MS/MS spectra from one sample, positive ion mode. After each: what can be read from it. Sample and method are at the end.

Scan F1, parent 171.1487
data = {171.1490: (100, "C9H19N2O+ (precursor)"), 153.0656: 2, 148.9767: 4, 111.0553: 2, 90.0743: 2, 89.0711: (73, "C3H9N2O+"), 88.9528: 4, 83.0858: (13, "C6H11+"), 72.0447: (46, "C3H6NO+"), 55.0547: (4, "C4H7+")}
-> Likely formula C9H18N2O ([M+H]+, ion C9H19N2O+). Confidence 0.89. Eluted at 937 s.
Candidates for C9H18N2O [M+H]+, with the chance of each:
  3-Cyclohexyl-1,1-dimethylurea, CN(C)C(=O)NC1CCCCC1, p=14%
  not listed, p=86%

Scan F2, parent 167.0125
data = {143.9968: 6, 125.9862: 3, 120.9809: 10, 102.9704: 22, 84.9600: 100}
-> Reads as inorganic or metal-containing ion. Confidence 0.80. Eluted at 923 s.

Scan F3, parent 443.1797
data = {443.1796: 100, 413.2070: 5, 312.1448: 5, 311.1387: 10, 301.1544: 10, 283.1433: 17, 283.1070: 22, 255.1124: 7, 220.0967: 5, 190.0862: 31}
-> Likely calcium adduct ion: CaC17H31N4O7+. Confidence 0.51. Eluted at 937 s.

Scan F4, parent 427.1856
data = {427.1862: (100, "C23H27N2O6+ (precursor)"), 399.1939: (4, "C22H27N2O5+"), 395.1590: (3, "C22H23N2O5+"), 351.1701: (4, "C21H23N2O3+"), 309.1594: (4, "C19H21N2O2+"), 297.1233: (12, "C17H17N2O3+"), 292.1564: (7, "C19H20N2O+•"), 265.0972: (4, "C16H13N2O2+"), 263.1180: (6, "C17H15N2O+"), 108.0809: (3, "C7H10N+")}
-> Likely formula C23H26N2O6 ([M+H]+, ion C23H27N2O6+). Confidence 0.87. Eluted at 931 s.

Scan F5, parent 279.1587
data = {264.1245: 3, 263.1175: 4, 205.0854: 3, 167.0335: 2, 150.0265: 10, 149.0232: (100, "C8H5O3+"), 57.0703: (5, "C4H9+")}
-> Likely formula C16H22O4 ([M+H]+, ion C16H23O4+). Confidence 0.99. Eluted at 930 s.
Candidates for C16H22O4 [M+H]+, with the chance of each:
  Dibutyl phthalate, CCCCOC(=O)c1ccccc1C(=O)OCCCC, p=30%
  Diisobutyl phthalate, CC(C)COC(=O)c1ccccc1C(=O)OCC(C)C, p=11%
  not listed, p=59%

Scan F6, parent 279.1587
data = {264.1235: 4, 263.1180: 8, 205.0855: 3, 167.0340: 3, 150.0266: 10, 149.0233: (100, "C8H5O3+"), 57.0703: (5, "C4H9+")}
-> Likely formula C16H22O4 ([M+H]+, ion C16H23O4+). Confidence 0.99. Eluted at 926 s.
Candidates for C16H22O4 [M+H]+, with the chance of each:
  Dibutyl phthalate, CCCCOC(=O)c1ccccc1C(=O)OCCCC, p=30%
  Diisobutyl phthalate, CC(C)COC(=O)c1ccccc1C(=O)OCC(C)C, p=11%
  not listed, p=59%

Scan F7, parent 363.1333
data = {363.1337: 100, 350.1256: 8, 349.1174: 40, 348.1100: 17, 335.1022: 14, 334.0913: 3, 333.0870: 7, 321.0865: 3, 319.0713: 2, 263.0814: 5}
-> Neutral losses: C2H4 to 335.1022. Tentative formulas, best first: C21H19N2O4+, score 0.55. The first would be C21H18N2O4 as [M+H]+. Assuming C21H19N2O4+: fragments: 349.1174 C20H17N2O4+, 335.1022 C19H15N2O4+, 333.0870 C19H13N2O4+, 321.0865 C18H13N2O4+, 319.0713 C18H11N2O4+, 263.0814 C16H11N2O2+. Eluted at 927 s.

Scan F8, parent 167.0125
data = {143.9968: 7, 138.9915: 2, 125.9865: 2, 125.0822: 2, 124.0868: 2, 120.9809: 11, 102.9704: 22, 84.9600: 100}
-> Reads as inorganic or metal-containing ion. Confidence 0.80. Eluted at 928 s.

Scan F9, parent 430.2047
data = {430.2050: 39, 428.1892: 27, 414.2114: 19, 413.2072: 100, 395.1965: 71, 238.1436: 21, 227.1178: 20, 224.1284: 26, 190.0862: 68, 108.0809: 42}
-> Low-mass fragments fit 108.0809 C7H10N+. Eluted at 930 s.

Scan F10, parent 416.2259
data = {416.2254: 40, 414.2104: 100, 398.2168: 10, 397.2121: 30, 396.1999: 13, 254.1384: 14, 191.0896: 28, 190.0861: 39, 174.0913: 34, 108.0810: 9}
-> Low-mass fragments fit 108.0810 C7H10N+. Eluted at 928 s.

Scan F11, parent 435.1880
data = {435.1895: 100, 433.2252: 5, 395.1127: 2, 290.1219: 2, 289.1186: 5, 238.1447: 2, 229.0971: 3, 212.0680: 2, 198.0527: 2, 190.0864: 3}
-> Composition C23H28N2NaO5+; not identified further. This ion alone may not settle the call. Eluted at 926 s.

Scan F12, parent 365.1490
data = {365.1491: (100, "C21H21N2O4+ (precursor)"), 363.1312: 1, 351.1277: 1, 350.1229: 9, 349.1178: (19, "C20H17N2O4+"), 336.1071: 2, 335.1411: (1, "C20H19N2O3+"), 335.1028: (6, "C19H15N2O4+"), 321.0878: (1, "C18H13N2O4+"), 263.0811: 1}
-> Tentative composition C21H21N2O4+. Confidence 0.65. Eluted at 931 s.

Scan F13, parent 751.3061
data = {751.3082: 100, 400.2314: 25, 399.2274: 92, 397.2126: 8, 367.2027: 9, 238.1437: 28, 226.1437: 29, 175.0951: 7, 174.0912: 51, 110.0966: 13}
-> Low-mass fragments fit 110.0966 C7H12N+. Eluted at 926 s.

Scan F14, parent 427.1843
data = {427.1862: (100, "C23H27N2O6+ (precursor)"), 411.1486: 3, 399.1903: (3, "C22H27N2O5+"), 395.1620: (4, "C22H23N2O5+"), 353.1838: 3, 309.1594: (4, "C19H21N2O2+"), 297.1231: (13, "C17H17N2O3+"), 292.1563: (8, "C19H20N2O+•"), 265.0976: (3, "C16H13N2O2+"), 263.1178: (8, "C17H15N2O+")}
-> Likely formula C23H26N2O6 ([M+H]+, ion C23H27N2O6+). Confidence 0.86. Eluted at 939 s.

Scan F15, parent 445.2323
data = {445.2343: (100, "C24H33N2O6+ (precursor)"), 415.2232: (7, "C23H31N2O5+"), 301.1542: (3, "C17H21N2O3+"), 202.0862: (4, "C12H12NO2+"), 191.0895: 4, 190.0862: (30, "C11H12NO2+"), 188.0702: (3, "C11H10NO2+"), 174.0919: (3, "C11H12NO+"), 155.0704: (2, "C8H11O3+"), 95.0493: (4, "C6H7O+")}
-> Likely formula C24H32N2O6 ([M+H]+, ion C24H33N2O6+). Confidence 0.88. Eluted at 924 s.

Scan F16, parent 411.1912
data = {398.1834: (15, "C22H26N2O5+•"), 397.1754: (14, "C22H25N2O5+"), 395.1961: 100, 381.1808: (12, "C22H25N2O4+"), 279.1490: (20, "C18H19N2O+"), 227.1176: (89, "C14H15N2O+"), 212.0937: (11, "C13H12N2O+•"), 198.0912: (13, "C13H12NO+"), 190.0860: (50, "C11H12NO2+"), 174.0912: (24, "C11H12NO+")}
-> Composition C23H27N2O5+; not identified further. Confidence 0.99. Eluted at 933 s.

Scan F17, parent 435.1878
data = {435.1896: (100, "C23H28N2NaO5+ (precursor)"), 433.2290: 13, 415.2173: 3, 381.1406: (5, "C19H22N2NaO5+"), 290.1212: 4, 289.1183: (6, "C15H17N2O4+"), 261.1257: (3, "C17H18NaO+"), 229.0971: (6, "C13H13N2O2+"), 212.0680: (15, "C11H11NNaO2+"), 198.0522: (12, "C10H9NNaO2+")}
-> Likely formula C23H28N2O5 ([M+Na]+, ion C23H28N2NaO5+). This ion alone may not settle the call. Confidence 0.89. Eluted at 933 s.

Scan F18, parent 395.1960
data = {395.1965: (100, "C23H27N2O4+ (precursor)"), 380.1720: (8, "C22H24N2O4+•"), 369.1805: (6, "C21H25N2O4+"), 365.1856: (5, "C22H25N2O3+"), 365.1472: 4, 363.1319: 4, 333.1210: 5, 279.1489: (9, "C18H19N2O+"), 227.1188: (14, "C14H15N2O+"), 212.0940: (4, "C13H12N2O+•")}
-> Tentative composition C23H27N2O4+. Confidence 0.86. Eluted at 933 s.

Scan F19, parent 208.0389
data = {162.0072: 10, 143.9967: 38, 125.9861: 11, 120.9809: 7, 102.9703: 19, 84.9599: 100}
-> Likely calcium adduct ion: CaC7H10N3O2+. Confidence 0.80. Eluted at 938 s.

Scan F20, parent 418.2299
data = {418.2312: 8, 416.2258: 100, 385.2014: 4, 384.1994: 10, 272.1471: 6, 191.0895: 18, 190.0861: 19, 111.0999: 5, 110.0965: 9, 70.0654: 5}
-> Low-mass fragments fit 110.0965 C7H12N+, 70.0654 C4H8N+. Eluted at 939 s.

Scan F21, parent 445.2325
data = {445.2339: (100, "C24H33N2O6+ (precursor)"), 427.2268: 3, 415.2227: (15, "C23H31N2O5+"), 301.1550: (3, "C17H21N2O3+"), 202.0864: (3, "C12H12NO2+"), 191.0895: 4, 190.0863: (37, "C11H12NO2+"), 174.0914: (6, "C11H12NO+"), 155.0704: (3, "C8H11O3+"), 95.0493: (4, "C6H7O+")}
-> Likely formula C24H32N2O6 ([M+H]+, ion C24H33N2O6+). Confidence 0.87. Eluted at 927 s.

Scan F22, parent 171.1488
data = {171.1491: (100, "C9H19N2O+ (precursor)"), 153.0659: 2, 148.9768: 4, 90.0743: 2, 89.0712: (72, "C3H9N2O+"), 88.9530: 3, 88.0760: 1, 83.0858: (13, "C6H11+"), 72.0447: (49, "C3H6NO+"), 55.0547: (4, "C4H7+")}
-> Likely formula C9H18N2O ([M+H]+, ion C9H19N2O+). Confidence 0.90. Eluted at 925 s.
Candidates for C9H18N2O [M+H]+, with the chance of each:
  3-Cyclohexyl-1,1-dimethylurea, CN(C)C(=O)NC1CCCCC1, p=14%
  not listed, p=86%

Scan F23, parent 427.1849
data = {427.1862: (100, "C23H27N2O6+ (precursor)"), 399.1915: (4, "C22H27N2O5+"), 395.1589: (4, "C22H23N2O5+"), 309.1599: (4, "C19H21N2O2+"), 297.1230: (11, "C17H17N2O3+"), 292.1559: (7, "C16H22NO4+"), 265.0967: (3, "C16H13N2O2+"), 263.1177: (8, "C17H15N2O+"), 190.0860: (3, "C11H12NO2+"), 108.0808: (12, "C7H10N+")}
-> Likely formula C23H26N2O6 ([M+H]+, ion C23H27N2O6+). Confidence 0.85. Eluted at 923 s.

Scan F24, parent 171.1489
data = {171.1491: (100, "C9H19N2O+ (precursor)"), 153.0656: 2, 148.9767: 4, 90.0745: 3, 89.0712: (70, "C3H9N2O+"), 88.9529: 3, 88.0759: 2, 83.0858: (14, "C6H11+"), 72.0447: (47, "C3H6NO+"), 55.0547: (5, "C4H7+")}
-> Likely formula C9H18N2O ([M+H]+, ion C9H19N2O+). Confidence 0.89. Eluted at 929 s.
Candidates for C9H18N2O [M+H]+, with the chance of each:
  3-Cyclohexyl-1,1-dimethylurea, CN(C)C(=O)NC1CCCCC1, p=14%
  not listed, p=86%

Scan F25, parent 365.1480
data = {365.1491: (100, "C21H21N2O4+ (precursor)"), 363.1324: 2, 351.1269: 2, 350.1223: 8, 349.1177: (19, "C20H17N2O4+"), 347.1397: (1, "C21H19N2O3+"), 335.1010: (5, "C19H15N2O4+"), 263.0813: (3, "C16H11N2O2+"), 235.0856: (2, "C15H11N2O+"), 182.0843: 1}
-> Tentative composition C21H21N2O4+. Confidence 0.65. Eluted at 936 s.

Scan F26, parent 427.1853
data = {427.1863: (100, "C23H27N2O6+ (precursor)"), 395.1588: (4, "C22H23N2O5+"), 297.1231: (12, "C17H17N2O3+"), 292.1571: (7, "C19H20N2O+•"), 263.1180: (8, "C17H15N2O+"), 222.1124: (4, "C12H16NO3+"), 206.1174: (5, "C12H16NO2+"), 190.0862: (5, "C11H12NO2+"), 108.0809: (23, "C7H10N+"), 82.0655: (5, "C5H8N+")}
-> Likely formula C23H26N2O6 ([M+H]+, ion C23H27N2O6+). Confidence 0.82. Eluted at 927 s.

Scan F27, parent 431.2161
data = {431.2181: (100, "C23H31N2O6+ (precursor)"), 429.2008: 7, 413.2074: (10, "C23H29N2O5+"), 397.2126: 30, 265.1064: (10, "C14H17O5+"), 238.1434: (13, "C13H20NO3+"), 226.1435: (21, "C12H20NO3+"), 190.0860: (9, "C11H12NO2+"), 188.0712: (6, "C11H10NO2+"), 110.0966: (16, "C7H12N+")}
-> Likely formula C23H30N2O6 ([M+H]+, ion C23H31N2O6+). Confidence 0.89. Eluted at 941 s.

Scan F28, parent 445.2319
data = {445.2339: (100, "C24H33N2O6+ (precursor)"), 443.1766: 4, 427.2235: (2, "C24H31N2O5+"), 413.2061: (2, "C23H29N2O5+"), 301.1541: (5, "C17H21N2O3+"), 220.0972: (2, "C12H14NO3+"), 202.0863: (3, "C12H12NO2+"), 191.0897: 3, 190.0861: (21, "C11H12NO2+"), 110.0967: (2, "C7H12N+")}
-> Likely formula C24H32N2O6 ([M+H]+, ion C24H33N2O6+). Confidence 0.87. Eluted at 939 s.

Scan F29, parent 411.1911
data = {381.1804: (16, "C22H25N2O4+"), 297.1592: (13, "C18H21N2O2+"), 224.1277: (15, "C12H18NO3+"), 192.1016: (9, "C11H14NO2+"), 190.0860: (100, "C11H12NO2+"), 162.0909: (8, "C10H12NO+"), 162.0547: (6, "C9H8NO2+"), 108.0808: (24, "C7H10N+"), 70.0654: (16, "C4H8N+"), 56.0499: (10, "C3H6N+")}
-> Likely formula C23H26N2O5 ([M+H]+, ion C23H27N2O5+). Confidence 0.87. Eluted at 925 s.

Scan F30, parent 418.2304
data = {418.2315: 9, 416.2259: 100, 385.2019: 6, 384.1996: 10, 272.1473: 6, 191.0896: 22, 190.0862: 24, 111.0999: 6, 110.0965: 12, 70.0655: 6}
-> Low-mass fragments fit 110.0965 C7H12N+, 70.0655 C4H8N+. Eluted at 933 s.

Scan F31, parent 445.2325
data = {445.2338: (100, "C24H33N2O6+ (precursor)"), 427.2248: (3, "C24H31N2O5+"), 413.2086: (2, "C23H29N2O5+"), 301.1556: (3, "C17H21N2O3+"), 210.1121: (3, "C11H16NO3+"), 202.0866: (4, "C12H12NO2+"), 191.0892: 4, 190.0863: (31, "C11H12NO2+"), 155.0702: (3, "C8H11O3+"), 95.0493: (4, "C6H7O+")}
-> Likely formula C24H32N2O6 ([M+H]+, ion C24H33N2O6+). Confidence 0.89. Eluted at 932 s.

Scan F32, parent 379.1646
data = {379.1651: (100, "C22H23N2O4+ (precursor)"), 349.1186: (10, "C20H17N2O4+"), 348.1424: 9, 347.1389: (27, "C21H19N2O3+"), 320.1471: 4, 319.1431: (14, "C20H19N2O2+"), 305.1274: (4, "C19H17N2O2+"), 291.1490: (10, "C19H19N2O+"), 291.1114: (4, "C18H15N2O2+"), 185.0707: (4, "C11H9N2O+")}
-> Likely formula C22H22N2O4 ([M+H]+, ion C22H23N2O4+). Confidence 0.88. Eluted at 928 s.

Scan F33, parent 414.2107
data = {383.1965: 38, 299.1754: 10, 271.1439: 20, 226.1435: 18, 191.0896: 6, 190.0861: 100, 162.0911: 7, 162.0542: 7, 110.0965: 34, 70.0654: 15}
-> Likely formula C23H28N2O5 ([M+H]+, ion C23H29N2O5+). The selected precursor is its M+1 isotope peak. Confidence 0.85. Eluted at 940 s.

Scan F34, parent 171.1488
data = {171.1490: (100, "C9H19N2O+ (precursor)"), 153.0657: 2, 148.9768: 3, 90.0745: 2, 89.0712: (69, "C3H9N2O+"), 88.9529: 4, 88.0761: 2, 83.0858: (13, "C6H11+"), 72.0447: (45, "C3H6NO+"), 55.0546: (3, "C4H7+")}
-> Likely formula C9H18N2O ([M+H]+, ion C9H19N2O+). Confidence 0.89. Eluted at 933 s.
Candidates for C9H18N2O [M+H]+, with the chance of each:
  3-Cyclohexyl-1,1-dimethylurea, CN(C)C(=O)NC1CCCCC1, p=14%
  not listed, p=86%

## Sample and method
Species: Mitragyna speciosa
Instrument: Q Exactive Plus
This injection: strain: red vein; method: positive mode, Q Exactive Plus; material: leaf
Data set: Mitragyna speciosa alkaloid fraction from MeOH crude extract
Tags: Natural Product
